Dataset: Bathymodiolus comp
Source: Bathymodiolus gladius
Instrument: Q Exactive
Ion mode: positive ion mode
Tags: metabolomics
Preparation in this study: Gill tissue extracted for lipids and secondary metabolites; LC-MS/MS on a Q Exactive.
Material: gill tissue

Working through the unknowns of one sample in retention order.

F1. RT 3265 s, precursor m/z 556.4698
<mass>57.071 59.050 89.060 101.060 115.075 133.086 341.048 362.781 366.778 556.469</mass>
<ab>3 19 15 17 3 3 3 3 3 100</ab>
Low-mass fragments fit 133.086 C6H13O3+, 115.075 C6H11O2+, 101.060 C5H9O2+, 89.060 C4H9O2+, 57.071 C4H9+. No confident formula. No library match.

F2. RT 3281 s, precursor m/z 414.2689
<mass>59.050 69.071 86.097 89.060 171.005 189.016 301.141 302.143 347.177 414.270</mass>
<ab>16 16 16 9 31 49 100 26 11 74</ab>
Low-mass fragments fit 89.060 C4H9O2+, 86.097 C5H12N+, 69.071 C5H9+. No confident formula. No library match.

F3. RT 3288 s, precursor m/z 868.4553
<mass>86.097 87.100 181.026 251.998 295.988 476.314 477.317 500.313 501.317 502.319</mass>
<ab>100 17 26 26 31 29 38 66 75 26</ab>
Low-mass fragments fit 86.097 C5H12N+. No confident formula. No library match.

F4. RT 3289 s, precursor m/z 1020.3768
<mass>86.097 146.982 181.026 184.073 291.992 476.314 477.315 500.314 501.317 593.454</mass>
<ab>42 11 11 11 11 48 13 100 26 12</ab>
Low-mass fragments fit 86.097 C5H12N+. No confident formula. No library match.

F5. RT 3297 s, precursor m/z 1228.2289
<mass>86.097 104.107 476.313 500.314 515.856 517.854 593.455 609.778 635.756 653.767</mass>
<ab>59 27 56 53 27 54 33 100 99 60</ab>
Low-mass fragments fit 104.107 C5H14NO+, 86.097 C5H12N+. No confident formula. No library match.

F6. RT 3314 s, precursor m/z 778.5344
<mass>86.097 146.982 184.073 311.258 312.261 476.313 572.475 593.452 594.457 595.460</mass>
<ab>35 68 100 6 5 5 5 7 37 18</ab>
Likely the lipid PC 36:6 (C44H76NO8P, [M+H]+). Confidence 0.83.
Annotated peaks: 86.097 C5H12N+ | 184.073 C5H15NO4P+

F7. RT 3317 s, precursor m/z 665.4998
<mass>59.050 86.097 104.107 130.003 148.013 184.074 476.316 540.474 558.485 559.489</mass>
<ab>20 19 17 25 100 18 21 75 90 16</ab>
Likely formula C36H71N2O5P ([M+Na]+, ion C36H71N2NaO5P+). Another ion of the same compound would help confirm this. Confidence 0.82.
Annotated peaks: 59.050 C3H7O+ | 86.097 C5H12N+ | 104.107 C5H14NO+ | 148.013 C2H8NNaO3P+

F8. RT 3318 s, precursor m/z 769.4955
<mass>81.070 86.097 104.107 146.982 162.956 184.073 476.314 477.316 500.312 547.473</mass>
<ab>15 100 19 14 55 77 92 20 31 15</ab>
Low-mass fragments fit 104.107 C5H14NO+, 86.097 C5H12N+, 81.070 C6H9+. No confident formula. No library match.
